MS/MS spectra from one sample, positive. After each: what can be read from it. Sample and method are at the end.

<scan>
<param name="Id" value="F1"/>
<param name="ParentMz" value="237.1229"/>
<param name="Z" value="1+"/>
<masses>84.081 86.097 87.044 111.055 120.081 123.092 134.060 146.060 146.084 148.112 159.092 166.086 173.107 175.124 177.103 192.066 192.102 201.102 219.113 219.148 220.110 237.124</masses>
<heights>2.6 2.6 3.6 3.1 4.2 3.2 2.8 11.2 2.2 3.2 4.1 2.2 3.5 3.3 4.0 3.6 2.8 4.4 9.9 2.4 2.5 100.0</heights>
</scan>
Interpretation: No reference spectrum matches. No formula scored well. Losses from the precursor: H2O to 219.113, 2 H2O to 201.102, C2H4O2 to 177.103, C3H9NO2 to 146.060. Retention 0.7 min.

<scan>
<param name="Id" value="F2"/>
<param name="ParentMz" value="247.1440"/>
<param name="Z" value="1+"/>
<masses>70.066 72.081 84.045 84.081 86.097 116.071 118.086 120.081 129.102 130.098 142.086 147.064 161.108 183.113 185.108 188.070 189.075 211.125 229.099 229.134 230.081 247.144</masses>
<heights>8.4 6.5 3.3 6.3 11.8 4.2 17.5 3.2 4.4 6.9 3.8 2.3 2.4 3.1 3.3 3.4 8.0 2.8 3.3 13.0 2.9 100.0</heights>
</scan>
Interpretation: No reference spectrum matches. Candidate ion formulas, none certain: C14H19N2O2+ (score 0.88, explains 77%). Losses from the precursor: H2O to 229.134, C3H9N to 188.070. Retention 0.7 min.

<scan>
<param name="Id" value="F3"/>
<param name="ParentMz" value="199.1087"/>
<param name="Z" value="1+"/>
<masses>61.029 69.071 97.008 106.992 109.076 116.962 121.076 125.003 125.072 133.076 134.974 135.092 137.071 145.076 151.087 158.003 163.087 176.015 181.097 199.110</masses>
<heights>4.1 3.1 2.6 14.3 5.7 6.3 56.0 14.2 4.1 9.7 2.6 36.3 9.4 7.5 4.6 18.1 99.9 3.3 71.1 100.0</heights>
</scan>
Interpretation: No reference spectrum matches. No formula scored well. Losses from the precursor: H2O to 181.097, 2 H2O to 163.087, CH2O2 + H2O to 135.092. Retention 1.2 min.

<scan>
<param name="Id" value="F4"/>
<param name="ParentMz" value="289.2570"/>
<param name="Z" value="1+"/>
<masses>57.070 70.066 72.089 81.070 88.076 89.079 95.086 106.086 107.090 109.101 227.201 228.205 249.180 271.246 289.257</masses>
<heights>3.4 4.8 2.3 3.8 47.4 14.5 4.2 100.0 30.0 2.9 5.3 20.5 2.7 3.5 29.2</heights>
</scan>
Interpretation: Lauryl diethanolamide, CCCCCCCCCCCC(=O)N(CCO)CCO or a close isomer (C16H33NO3, [M+H]+). What was isolated is the M+1 isotope of that ion. Confidence 0.90. Retention 10.4 min.

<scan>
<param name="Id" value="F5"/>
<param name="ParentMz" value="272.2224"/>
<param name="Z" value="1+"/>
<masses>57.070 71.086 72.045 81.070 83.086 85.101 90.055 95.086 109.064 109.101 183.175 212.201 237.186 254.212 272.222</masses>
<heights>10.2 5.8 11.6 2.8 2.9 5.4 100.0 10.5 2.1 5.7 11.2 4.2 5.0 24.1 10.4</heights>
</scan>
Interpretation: Likely 3-(dodecanoylamino)propanoic acid, CCCCCCCCCCCC(=O)NCCC(=O)O or a close isomer (C15H29NO3, [M+H]+). Class: Fatty Acyls. Confidence 0.71. Retention 10.6 min.
Chance of each structure for C15H29NO3 [M+H]+: 3-(dodecanoylamino)propanoic acid, CCCCCCCCCCCC(=O)NCCC(=O)O 71% | N-Dodecanoyl-N-methylglycine, CCCCCCCCCCCC(=O)N(C)CC(=O)O 3% | other 26%

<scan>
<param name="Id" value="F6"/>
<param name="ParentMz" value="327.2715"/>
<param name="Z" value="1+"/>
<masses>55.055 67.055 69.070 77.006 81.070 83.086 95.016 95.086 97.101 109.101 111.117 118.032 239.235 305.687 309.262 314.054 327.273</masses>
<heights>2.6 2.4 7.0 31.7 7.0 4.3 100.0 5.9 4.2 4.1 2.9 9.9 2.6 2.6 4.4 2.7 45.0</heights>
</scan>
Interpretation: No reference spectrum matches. No formula scored well. Retention 11.5 min.

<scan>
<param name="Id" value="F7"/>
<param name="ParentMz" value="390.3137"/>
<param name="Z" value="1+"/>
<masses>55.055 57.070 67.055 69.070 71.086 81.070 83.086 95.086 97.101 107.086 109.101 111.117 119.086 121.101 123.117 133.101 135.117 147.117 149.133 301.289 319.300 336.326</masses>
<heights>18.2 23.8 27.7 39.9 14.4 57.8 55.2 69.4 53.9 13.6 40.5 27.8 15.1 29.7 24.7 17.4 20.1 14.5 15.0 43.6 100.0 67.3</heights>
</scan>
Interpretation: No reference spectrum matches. No formula scored well. Retention 11.8 min.

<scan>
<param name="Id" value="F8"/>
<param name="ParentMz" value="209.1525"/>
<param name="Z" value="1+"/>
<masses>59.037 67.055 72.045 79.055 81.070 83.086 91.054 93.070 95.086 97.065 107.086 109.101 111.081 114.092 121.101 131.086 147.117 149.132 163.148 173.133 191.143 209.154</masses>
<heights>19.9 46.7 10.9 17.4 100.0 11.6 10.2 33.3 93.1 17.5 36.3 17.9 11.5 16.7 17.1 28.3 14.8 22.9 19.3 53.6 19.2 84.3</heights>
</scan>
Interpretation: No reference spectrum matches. No formula scored well. Losses from the precursor: H2O to 191.143, C2H4O2 to 149.132. Retention 12.1 min.

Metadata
Mass spectrometer: Q Exactive
Study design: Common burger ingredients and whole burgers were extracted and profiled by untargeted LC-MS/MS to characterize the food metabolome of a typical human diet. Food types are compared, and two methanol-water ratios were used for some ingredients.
Material: Fries
Extract: methanol-water 4:1
Method: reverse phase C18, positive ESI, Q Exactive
Dataset: Burger ingredients common human diet
